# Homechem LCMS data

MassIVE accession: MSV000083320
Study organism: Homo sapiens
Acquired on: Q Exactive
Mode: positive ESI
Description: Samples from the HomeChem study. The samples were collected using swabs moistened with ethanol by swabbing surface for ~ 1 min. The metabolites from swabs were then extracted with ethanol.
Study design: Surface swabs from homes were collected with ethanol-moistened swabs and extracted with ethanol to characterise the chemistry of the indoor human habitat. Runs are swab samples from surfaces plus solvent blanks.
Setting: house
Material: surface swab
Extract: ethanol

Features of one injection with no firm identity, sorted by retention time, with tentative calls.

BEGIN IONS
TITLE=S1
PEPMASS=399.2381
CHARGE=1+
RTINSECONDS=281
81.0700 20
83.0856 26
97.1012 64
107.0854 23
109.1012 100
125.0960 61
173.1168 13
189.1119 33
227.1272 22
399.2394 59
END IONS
C21H35O7+; most likely C21H34O7 as [M+H]+. No structure assigned.
Peak formulas, by exact mass: m/z 81.0700 C6H9+ | m/z 83.0856 C6H11+ | m/z 97.1012 C7H13+ | m/z 107.0854 C8H11+ | m/z 109.1012 C8H13+ | m/z 125.0960 C8H13O+ | m/z 173.1168 C9H17O3+ | m/z 189.1119 C9H17O4+ | m/z 227.1272 C12H19O4+ | m/z 399.2394 C21H35O7+ (precursor)

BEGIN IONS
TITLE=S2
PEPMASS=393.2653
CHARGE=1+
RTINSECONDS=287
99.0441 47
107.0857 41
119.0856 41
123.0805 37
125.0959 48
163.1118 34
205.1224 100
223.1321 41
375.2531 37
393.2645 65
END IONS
Tentative composition C23H37O5+.
Peak formulas, by exact mass: m/z 99.0441 C5H7O2+ | m/z 107.0857 C8H11+ | m/z 119.0856 C9H11+ | m/z 123.0805 C8H11O+ | m/z 125.0959 C8H13O+ | m/z 163.1118 C11H15O+ | m/z 205.1224 C13H17O2+ | m/z 223.1321 C13H19O3+ | m/z 375.2531 C23H35O4+ | m/z 393.2645 C23H37O5+ (precursor)

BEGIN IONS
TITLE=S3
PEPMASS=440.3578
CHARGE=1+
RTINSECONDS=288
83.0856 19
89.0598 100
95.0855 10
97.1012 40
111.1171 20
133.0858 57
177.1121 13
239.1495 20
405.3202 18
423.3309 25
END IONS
C22H50NO7+; most likely C22H46O7 as [M+NH4]+. No structure assigned.
Structure candidates for C22H46O7 [M+NH4]+, most likely first: 21% OCCCCCCCCCCCCOCCOCCOCCOCCOCCO | 5% CCCCCCCCCCC(O)COCCOCCOCCOCCOCCO | 74% none of these
Peak formulas, by exact mass: m/z 83.0856 C6H11+ | m/z 89.0598 C4H9O2+ | m/z 95.0855 C7H11+ | m/z 97.1012 C7H13+ | m/z 111.1171 C8H15+ | m/z 133.0858 C6H13O3+ | m/z 177.1121 C8H17O4+ | m/z 239.1495 C10H23O6+ | m/z 405.3202 C22H45O6+ | m/z 423.3309 C22H47O7+

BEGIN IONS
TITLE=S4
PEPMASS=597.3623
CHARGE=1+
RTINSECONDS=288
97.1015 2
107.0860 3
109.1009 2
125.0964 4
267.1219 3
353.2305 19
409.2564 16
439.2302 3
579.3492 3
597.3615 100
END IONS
C30H54NaO10+; most likely C30H54O10 as [M+Na]+. No structure assigned.
Peak formulas, by exact mass: m/z 97.1015 C7H13+ | m/z 107.0860 C8H11+ | m/z 109.1009 C8H13+ | m/z 125.0964 C8H13O+ | m/z 267.1219 C14H19O5+ | m/z 353.2305 C18H34NaO5+ | m/z 409.2564 C21H38NaO6+ | m/z 439.2302 C21H36NaO8+ | m/z 579.3492 C30H52NaO9+ | m/z 597.3615 C30H54NaO10+ (precursor)

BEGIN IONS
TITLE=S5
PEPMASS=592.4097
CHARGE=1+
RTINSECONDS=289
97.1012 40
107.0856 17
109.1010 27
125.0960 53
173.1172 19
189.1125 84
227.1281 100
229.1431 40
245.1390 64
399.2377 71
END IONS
Low-mass fragments fit 173.1172 C9H17O3+, 125.0960 C8H13O+, 109.1010 C8H13+, 107.0856 C8H11+, 97.1012 C7H13+. Formula: undetermined. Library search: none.

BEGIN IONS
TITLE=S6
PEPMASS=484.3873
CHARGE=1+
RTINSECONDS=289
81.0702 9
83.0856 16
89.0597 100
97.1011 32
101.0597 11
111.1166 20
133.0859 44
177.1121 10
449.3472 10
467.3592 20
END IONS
Formula candidates: C23H55N3O5P+ 0.51. Under C23H55N3O5P+: fragments: 467.3592 C23H52N2O5P+, 111.1166 C8H15+, 101.0597 C5H9O2+, 97.1011 C7H13+, 83.0856 C6H11+, 81.0702 C6H9+. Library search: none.

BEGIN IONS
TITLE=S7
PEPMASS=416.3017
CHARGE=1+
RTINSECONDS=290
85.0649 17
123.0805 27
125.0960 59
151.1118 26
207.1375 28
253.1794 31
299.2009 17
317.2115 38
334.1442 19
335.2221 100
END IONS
Low-mass fragments fit 151.1118 C10H15O+, 125.0960 C8H13O+, 123.0805 C8H11O+, 85.0649 C5H9O+. Formula candidates: C22H42NO6+ 0.26. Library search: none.

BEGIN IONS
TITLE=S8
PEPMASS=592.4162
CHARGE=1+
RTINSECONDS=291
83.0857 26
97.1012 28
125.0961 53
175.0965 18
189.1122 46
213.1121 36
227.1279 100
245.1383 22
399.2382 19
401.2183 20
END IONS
Low-mass fragments fit 125.0961 C8H13O+, 97.1012 C7H13+, 83.0857 C6H11+. Formula: undetermined. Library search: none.

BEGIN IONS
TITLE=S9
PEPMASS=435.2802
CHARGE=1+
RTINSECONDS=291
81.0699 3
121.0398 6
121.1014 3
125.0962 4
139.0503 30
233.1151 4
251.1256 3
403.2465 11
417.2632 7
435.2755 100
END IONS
Low-mass fragments fit 139.0503 C6H7N2O2+, 125.0962 C8H13O+, 121.1014 C9H13+, 81.0699 C6H9+. Formula: undetermined. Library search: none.

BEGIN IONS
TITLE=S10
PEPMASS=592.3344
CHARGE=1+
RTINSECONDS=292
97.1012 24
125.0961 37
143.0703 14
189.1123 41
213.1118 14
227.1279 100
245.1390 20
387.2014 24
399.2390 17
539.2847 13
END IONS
Tentative composition C28H50NO12+.
Peak formulas, by exact mass: m/z 97.1012 C7H13+ | m/z 125.0961 C8H13O+ | m/z 143.0703 C7H11O3+ | m/z 189.1123 C9H17O4+ | m/z 213.1118 C11H17O4+ | m/z 227.1279 C12H19O4+ | m/z 245.1390 C12H21O5+ | m/z 387.2014 C19H31O8+ | m/z 399.2390 C21H35O7+ | m/z 539.2847 C28H43O10+

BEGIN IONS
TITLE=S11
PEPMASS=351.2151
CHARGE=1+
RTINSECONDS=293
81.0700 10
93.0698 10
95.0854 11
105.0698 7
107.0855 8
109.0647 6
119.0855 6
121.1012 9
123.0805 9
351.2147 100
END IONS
Low-mass fragments fit 123.0805 C8H11O+, 121.1012 C9H13+, 119.0855 C9H11+, 109.0647 C7H9O+, 107.0855 C8H11+, 105.0698 C8H9+, 95.0854 C7H11+, 93.0698 C7H9+, 81.0700 C6H9+. Formula: undetermined. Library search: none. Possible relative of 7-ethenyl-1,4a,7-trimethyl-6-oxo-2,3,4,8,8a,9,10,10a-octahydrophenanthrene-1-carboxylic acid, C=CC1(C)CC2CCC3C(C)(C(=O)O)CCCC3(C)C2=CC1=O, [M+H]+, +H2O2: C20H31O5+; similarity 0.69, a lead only.

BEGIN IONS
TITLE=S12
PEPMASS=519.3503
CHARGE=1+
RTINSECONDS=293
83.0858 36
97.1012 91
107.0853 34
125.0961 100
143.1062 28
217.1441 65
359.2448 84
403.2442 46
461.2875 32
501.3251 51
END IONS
Tentative composition C27H51O9+.
Peak formulas, by exact mass: m/z 83.0858 C6H11+ | m/z 97.1012 C7H13+ | m/z 107.0853 C8H11+ | m/z 125.0961 C8H13O+ | m/z 143.1062 C8H15O2+ | m/z 217.1441 C11H21O4+

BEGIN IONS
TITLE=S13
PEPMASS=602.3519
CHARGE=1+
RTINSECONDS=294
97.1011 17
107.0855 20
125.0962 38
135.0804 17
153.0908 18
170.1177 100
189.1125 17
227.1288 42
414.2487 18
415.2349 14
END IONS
Tentative composition C30H52NO11+.
Peak formulas, by exact mass: m/z 97.1011 C7H13+ | m/z 107.0855 C8H11+ | m/z 125.0962 C8H13O+ | m/z 135.0804 C9H11O+ | m/z 153.0908 C9H13O2+ | m/z 170.1177 C9H16NO2+ | m/z 189.1125 C9H17O4+ | m/z 414.2487 C21H36NO7+

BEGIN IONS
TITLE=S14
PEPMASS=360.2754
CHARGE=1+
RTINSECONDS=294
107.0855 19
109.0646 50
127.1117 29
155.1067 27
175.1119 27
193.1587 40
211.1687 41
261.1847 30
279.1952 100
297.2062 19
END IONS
Formula candidates: C19H38NO5+ 0.54. Under C19H38NO5+: peaks explained: 297.2062 C17H29O4+, 279.1952 C17H27O3+, 261.1847 C17H25O2+, 211.1687 C13H23O2+, 193.1587 C13H21O+, 175.1119 C12H15O+, 155.1067 C9H15O2+, 127.1117 C8H15O+, 109.0646 C7H9O+, 107.0855 C8H11+. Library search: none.

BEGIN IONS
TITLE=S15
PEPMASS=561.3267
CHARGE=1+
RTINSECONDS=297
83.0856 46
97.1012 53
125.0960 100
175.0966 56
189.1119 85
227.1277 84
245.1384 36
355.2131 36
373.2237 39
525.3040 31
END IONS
Tentative composition C28H49O11+.
Peak formulas, by exact mass: m/z 83.0856 C6H11+ | m/z 97.1012 C7H13+ | m/z 125.0960 C8H13O+ | m/z 175.0966 C8H15O4+ | m/z 189.1119 C9H17O4+ | m/z 227.1277 C12H19O4+ | m/z 245.1384 C12H21O5+ | m/z 525.3040 C28H45O9+

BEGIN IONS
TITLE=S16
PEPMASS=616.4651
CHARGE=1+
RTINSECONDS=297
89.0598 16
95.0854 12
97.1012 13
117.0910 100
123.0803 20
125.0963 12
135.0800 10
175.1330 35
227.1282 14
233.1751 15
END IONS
Tentatively PPG (10), CC(O)COC(C)COC(C)COC(C)COC(C)COC(C)COC(C)COC(C)COC(C)COC(C)CO (C30H62O11, [M+NH4]+).
Structure candidates for C30H62O11 [M+NH4]+, most likely first: 66% PPG (10), CC(O)COC(C)COC(C)COC(C)COC(C)COC(C)COC(C)COC(C)COC(C)COC(C)CO | 7% CC(O)COC(C)COC(C)COC(C)COC(C)COCC(C)OCC(C)OCC(C)OCC(C)OCC(C)O | 27% none of these
Peak formulas, by exact mass: m/z 89.0598 C4H9O2+ | m/z 95.0854 C7H11+ | m/z 97.1012 C7H13+ | m/z 117.0910 C6H13O2+ | m/z 123.0803 C8H11O+ | m/z 125.0963 C8H13O+ | m/z 135.0800 C9H11O+ | m/z 175.1330 C9H19O3+ | m/z 227.1282 C12H19O4+ | m/z 233.1751 C12H25O4+

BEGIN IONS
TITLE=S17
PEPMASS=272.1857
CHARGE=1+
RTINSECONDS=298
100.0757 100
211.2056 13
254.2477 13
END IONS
Tentative composition C14H26NO4+.
Peak formulas, by exact mass: m/z 100.0757 C5H10NO+

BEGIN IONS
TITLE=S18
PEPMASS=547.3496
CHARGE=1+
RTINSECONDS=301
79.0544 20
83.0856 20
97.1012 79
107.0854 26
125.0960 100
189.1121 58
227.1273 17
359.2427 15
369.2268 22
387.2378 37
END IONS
C28H51O10+; most likely C28H50O10 as [M+H]+. No structure assigned.
Peak formulas, by exact mass: m/z 79.0544 C6H7+ | m/z 83.0856 C6H11+ | m/z 97.1012 C7H13+ | m/z 107.0854 C8H11+ | m/z 125.0960 C8H13O+ | m/z 189.1121 C9H17O4+ | m/z 227.1273 C12H19O4+ | m/z 359.2427 C19H35O6+ | m/z 369.2268 C20H33O6+ | m/z 387.2378 C20H35O7+

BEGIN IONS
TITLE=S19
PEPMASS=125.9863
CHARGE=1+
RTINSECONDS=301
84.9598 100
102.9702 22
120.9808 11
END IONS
Reads as calcium adduct ion (CaC3H4NO2+).

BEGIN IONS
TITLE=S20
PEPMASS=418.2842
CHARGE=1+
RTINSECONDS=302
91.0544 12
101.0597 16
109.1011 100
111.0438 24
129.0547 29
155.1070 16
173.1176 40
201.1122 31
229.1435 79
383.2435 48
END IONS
Low-mass fragments fit 173.1176 C9H17O3+, 155.1070 C9H15O2+, 129.0547 C6H9O3+, 111.0438 C6H7O2+, 109.1011 C8H13+, 101.0597 C5H9O2+, 91.0544 C7H7+. Formula: undetermined. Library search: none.

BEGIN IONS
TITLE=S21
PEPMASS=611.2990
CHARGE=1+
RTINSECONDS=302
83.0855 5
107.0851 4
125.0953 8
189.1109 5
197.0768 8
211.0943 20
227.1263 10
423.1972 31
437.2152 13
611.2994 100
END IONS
Low-mass fragments fit 107.0851 C8H11+, 83.0855 C6H11+. Formula: undetermined. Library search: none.

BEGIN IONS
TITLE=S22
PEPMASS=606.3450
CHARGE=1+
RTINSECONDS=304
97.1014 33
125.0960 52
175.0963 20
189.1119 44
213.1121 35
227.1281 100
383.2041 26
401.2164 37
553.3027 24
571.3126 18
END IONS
Tentative composition C29H52NO12+.
Peak formulas, by exact mass: m/z 97.1014 C7H13+ | m/z 125.0960 C8H13O+ | m/z 175.0963 C8H15O4+ | m/z 189.1119 C9H17O4+ | m/z 213.1121 C11H17O4+ | m/z 227.1281 C12H19O4+ | m/z 401.2164 C20H33O8+ | m/z 571.3126 C29H47O11+

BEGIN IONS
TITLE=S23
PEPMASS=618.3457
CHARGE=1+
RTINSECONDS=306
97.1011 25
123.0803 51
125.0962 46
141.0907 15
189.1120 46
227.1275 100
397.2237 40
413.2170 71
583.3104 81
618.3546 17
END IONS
Low-mass fragments fit 141.0907 C8H13O2+, 125.0962 C8H13O+, 123.0803 C8H11O+, 97.1011 C7H13+. Formula: undetermined. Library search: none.

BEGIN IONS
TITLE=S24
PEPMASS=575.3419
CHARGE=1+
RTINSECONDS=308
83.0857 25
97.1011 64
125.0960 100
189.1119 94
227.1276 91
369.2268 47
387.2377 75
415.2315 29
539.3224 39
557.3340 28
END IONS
Tentative composition C29H51O11+.
Peak formulas, by exact mass: m/z 83.0857 C6H11+ | m/z 97.1011 C7H13+ | m/z 125.0960 C8H13O+ | m/z 189.1119 C9H17O4+ | m/z 227.1276 C12H19O4+ | m/z 369.2268 C20H33O6+ | m/z 387.2377 C20H35O7+ | m/z 415.2315 C21H35O8+ | m/z 539.3224 C29H47O9+ | m/z 557.3340 C29H49O10+

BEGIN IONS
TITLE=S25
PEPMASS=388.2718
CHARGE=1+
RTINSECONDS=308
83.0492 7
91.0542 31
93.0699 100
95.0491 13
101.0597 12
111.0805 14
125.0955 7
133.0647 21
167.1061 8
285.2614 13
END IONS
Low-mass fragments fit 111.0805 C7H11O+, 101.0597 C5H9O2+, 95.0491 C6H7O+, 93.0699 C7H9+, 91.0542 C7H7+, 83.0492 C5H7O+. Formula: undetermined. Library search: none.

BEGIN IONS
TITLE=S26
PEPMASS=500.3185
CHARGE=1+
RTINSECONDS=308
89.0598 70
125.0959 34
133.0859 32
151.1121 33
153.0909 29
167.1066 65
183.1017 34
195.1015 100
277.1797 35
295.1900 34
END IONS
Low-mass fragments fit 151.1121 C10H15O+, 133.0859 C6H13O3+, 125.0959 C8H13O+, 89.0598 C4H9O2+. Formula: undetermined. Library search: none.

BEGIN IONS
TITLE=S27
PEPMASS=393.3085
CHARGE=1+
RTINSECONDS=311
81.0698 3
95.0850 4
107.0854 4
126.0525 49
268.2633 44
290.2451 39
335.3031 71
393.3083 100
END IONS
[M+Na]+ of C21H42N2O3; probably Myristamidopropyl betaine, CCCCCCCCCCCCCC(=O)NCCC[N+](C)(C)CC(=O)[O-] or a near isomer.
Structure candidates for C21H42N2O3 [M+Na]+, most likely first: 72% Myristamidopropyl betaine, CCCCCCCCCCCCCC(=O)NCCC[N+](C)(C)CC(=O)[O-] | 28% none of these
Peak formulas, by exact mass: m/z 81.0698 C6H9+ | m/z 95.0850 C7H11+ | m/z 107.0854 C8H11+ | m/z 126.0525 C4H9NNaO2+ | m/z 268.2633 C17H34NO+ | m/z 290.2451 C17H33NNaO+ | m/z 335.3031 C19H40N2NaO+ | m/z 393.3083 C21H42N2NaO3+ (precursor)

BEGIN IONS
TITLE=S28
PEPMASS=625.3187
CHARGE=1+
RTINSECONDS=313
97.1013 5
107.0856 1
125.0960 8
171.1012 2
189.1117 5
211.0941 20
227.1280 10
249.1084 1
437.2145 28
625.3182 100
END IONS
Tentative composition C30H50NaO12+.
Peak formulas, by exact mass: m/z 97.1013 C7H13+ | m/z 107.0856 C8H11+ | m/z 125.0960 C8H13O+ | m/z 171.1012 C9H15O3+ | m/z 189.1117 C9H17O4+ | m/z 211.0941 C9H16NaO4+ | m/z 227.1280 C12H19O4+ | m/z 437.2145 C21H34NaO8+ | m/z 625.3182 C30H50NaO12+ (precursor)

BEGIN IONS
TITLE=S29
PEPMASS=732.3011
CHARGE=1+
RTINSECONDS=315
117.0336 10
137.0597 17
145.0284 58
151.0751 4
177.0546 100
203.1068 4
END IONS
Tentatively COc1cc(C=CC(=O)OCC(Cc2ccc(O)c(OC)c2)C(COC(=O)C=Cc2ccc(O)c(OC)c2)Cc2ccc(O)c(OC)c2)ccc1O (C40H42O12, [M+NH4]+). Class: Dibenzylbutane lignans.
Structure candidates for C40H42O12 [M+NH4]+, most likely first: 65% COc1cc(C=CC(=O)OCC(Cc2ccc(O)c(OC)c2)C(COC(=O)C=Cc2ccc(O)c(OC)c2)Cc2ccc(O)c(OC)c2)ccc1O | 7% COc1ccc(C=CC(=O)OCC(Cc2ccc(O)c(OC)c2)C(COC(=O)C=Cc2ccc(O)c(OC)c2)Cc2ccc(O)c(OC)c2)cc1O | 28% none of these
Peak formulas, by exact mass: m/z 117.0336 C8H5O+ | m/z 137.0597 C8H9O2+ | m/z 145.0284 C9H5O2+ | m/z 151.0751 C9H11O2+ | m/z 177.0546 C10H9O3+ | m/z 203.1068 C13H15O2+

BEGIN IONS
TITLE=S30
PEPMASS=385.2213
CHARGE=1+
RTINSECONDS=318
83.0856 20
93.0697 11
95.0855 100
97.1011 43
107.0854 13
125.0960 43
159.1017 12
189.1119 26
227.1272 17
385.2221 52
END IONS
Formula candidates: C20H33O7+ 0.63. Under C20H33O7+: assigned ions: 227.1272 C12H19O4+, 189.1119 C9H17O4+, 159.1017 C8H15O3+, 125.0960 C8H13O+, 107.0854 C8H11+, 97.1011 C7H13+, 95.0855 C7H11+, 93.0697 C7H9+, 83.0856 C6H11+. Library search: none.
